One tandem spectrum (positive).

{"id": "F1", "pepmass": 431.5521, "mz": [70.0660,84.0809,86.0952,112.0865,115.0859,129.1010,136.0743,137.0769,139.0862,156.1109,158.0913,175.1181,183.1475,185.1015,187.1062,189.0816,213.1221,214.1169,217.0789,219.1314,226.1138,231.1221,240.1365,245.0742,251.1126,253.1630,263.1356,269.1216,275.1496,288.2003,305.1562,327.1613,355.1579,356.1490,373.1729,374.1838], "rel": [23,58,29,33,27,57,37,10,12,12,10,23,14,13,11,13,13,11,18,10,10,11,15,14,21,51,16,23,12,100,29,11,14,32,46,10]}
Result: Fragments with one fitting formula: 158.0913 C6H12N3O2+, 115.0859 C5H11N2O+, 112.0865 C5H10N3+, 84.0809 C5H10N+. It comes off at 199 s.

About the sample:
Source given for the study: food fermentation metagenome
Acquired on: maXis
Preparation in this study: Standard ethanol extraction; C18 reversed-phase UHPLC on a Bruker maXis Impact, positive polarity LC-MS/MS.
Sample metadata: material: feta cheese; extract: ethanol; food category: Cheese_blend_of_milks_semi_hard_or_soft; method: C18 RP-UHPLC, positive, maXis Impact
Title: GFOP - Food - Plate7 cheese
